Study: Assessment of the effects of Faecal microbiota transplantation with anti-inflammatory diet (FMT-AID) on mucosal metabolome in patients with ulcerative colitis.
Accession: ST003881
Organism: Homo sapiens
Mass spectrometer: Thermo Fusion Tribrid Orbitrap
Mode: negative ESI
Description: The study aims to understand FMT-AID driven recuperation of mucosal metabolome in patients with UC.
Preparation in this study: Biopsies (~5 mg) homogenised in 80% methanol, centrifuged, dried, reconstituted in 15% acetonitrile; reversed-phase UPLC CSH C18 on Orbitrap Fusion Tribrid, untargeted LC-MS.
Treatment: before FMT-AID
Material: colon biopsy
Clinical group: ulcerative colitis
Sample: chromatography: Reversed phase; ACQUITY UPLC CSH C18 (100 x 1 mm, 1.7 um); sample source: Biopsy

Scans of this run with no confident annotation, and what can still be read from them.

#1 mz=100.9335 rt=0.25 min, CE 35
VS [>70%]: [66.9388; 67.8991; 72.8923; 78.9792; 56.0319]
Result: Likely inorganic or metal-containing ion.

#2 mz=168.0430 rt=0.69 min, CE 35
VS [>70%]: [78.9587 [O3P-]]
M [10-30%]: [61.9881]
W [<10%]: [168.0427 [C4H11NO4P- (precursor)]; 50.1083; 86.5786; 143.3150; 50.1070; 155.5221]
Result: The ion is C4H11NO4P-. Likely class: Organic phosphoric acids and derivatives.

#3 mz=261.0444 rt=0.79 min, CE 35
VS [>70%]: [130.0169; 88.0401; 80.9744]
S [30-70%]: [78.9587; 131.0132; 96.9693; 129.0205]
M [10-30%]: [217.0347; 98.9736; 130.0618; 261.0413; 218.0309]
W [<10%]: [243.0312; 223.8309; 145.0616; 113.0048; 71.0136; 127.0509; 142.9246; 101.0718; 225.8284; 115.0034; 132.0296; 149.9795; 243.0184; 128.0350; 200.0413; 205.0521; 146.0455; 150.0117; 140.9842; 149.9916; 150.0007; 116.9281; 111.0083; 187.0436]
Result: Tentative composition C10H13O6S-. This spectrum alone may not be enough to confirm it. Much of the strong signal is not assigned to this ion.

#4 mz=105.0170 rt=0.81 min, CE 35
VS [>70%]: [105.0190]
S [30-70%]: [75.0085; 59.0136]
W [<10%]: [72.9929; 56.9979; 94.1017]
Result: No annotation.

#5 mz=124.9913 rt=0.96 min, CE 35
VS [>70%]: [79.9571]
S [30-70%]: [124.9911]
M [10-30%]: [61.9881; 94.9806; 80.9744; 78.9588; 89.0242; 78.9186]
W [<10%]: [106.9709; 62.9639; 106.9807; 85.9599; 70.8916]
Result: Precursor loses CH2O to 94.9806.

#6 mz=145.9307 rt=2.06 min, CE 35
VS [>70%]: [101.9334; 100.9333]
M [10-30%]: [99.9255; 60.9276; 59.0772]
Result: Likely inorganic or metal-containing ion.

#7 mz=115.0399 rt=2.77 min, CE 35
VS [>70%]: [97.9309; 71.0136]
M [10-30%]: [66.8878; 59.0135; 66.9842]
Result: Tentative composition C5H7O3-. The spectrum may be mixed.

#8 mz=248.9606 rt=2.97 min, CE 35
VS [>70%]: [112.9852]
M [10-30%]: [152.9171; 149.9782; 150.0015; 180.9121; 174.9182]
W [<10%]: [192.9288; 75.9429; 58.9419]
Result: Likely inorganic or metal-containing ion.

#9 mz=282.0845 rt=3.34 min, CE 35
VS [>70%]: [150.0417 [C5H4N5O-]]
S [30-70%]: [133.0153]
M [10-30%]: [282.0840 [C10H12N5O5- (precursor)]]
W [<10%]: [108.0199 [C4H2N3O-]; 78.9588; 126.0303; 214.0479; 118.9853; 210.0724; 77.0924; 140.0118; 232.2625; 51.0176]
Result: [M-H]- of C10H13N5O5, probably Guanosine, Nc1nc2c(ncn2C2OC(CO)C(O)C2O)c(=O)[nH]1.
Candidates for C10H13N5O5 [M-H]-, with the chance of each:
Guanosine, Nc1nc2c(ncn2C2OC(CO)C(O)C2O)c(=O)[nH]1, p=0.81
other, p=0.19

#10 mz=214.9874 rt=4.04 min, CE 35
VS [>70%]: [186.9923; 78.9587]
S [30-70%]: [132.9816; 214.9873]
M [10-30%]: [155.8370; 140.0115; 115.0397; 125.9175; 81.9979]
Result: Precursor loses CO to 186.9923.

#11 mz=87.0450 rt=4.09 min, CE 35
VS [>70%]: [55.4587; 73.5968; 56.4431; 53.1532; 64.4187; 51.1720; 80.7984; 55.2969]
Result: The ion is C4H7O2-. Possibly formed in the source. Much of the strong signal is not assigned to this ion. The spectrum may be mixed.

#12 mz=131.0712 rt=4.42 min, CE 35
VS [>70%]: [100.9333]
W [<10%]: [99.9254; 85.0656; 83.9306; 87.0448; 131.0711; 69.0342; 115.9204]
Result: Likely inorganic or metal-containing ion. The spectrum may be mixed.

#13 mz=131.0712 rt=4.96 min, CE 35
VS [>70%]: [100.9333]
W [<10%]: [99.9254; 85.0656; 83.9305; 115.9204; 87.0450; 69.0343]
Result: Likely inorganic or metal-containing ion. The spectrum may be mixed.

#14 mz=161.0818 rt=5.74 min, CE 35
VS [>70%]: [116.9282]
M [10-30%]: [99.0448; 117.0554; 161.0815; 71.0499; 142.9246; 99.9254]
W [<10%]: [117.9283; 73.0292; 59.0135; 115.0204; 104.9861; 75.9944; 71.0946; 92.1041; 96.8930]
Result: No confident match or formula. The spectrum may be mixed.

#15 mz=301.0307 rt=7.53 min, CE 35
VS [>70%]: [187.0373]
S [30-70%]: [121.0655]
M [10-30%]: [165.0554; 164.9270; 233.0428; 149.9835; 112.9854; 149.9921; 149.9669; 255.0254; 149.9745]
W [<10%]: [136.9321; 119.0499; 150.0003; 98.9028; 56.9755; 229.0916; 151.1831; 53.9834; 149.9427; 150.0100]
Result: Precursor loses CH2O2 to 255.0254.

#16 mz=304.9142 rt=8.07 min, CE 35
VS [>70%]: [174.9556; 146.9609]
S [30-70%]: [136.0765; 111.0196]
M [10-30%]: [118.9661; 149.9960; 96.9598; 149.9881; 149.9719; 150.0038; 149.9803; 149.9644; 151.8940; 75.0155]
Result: Likely inorganic or metal-containing ion.
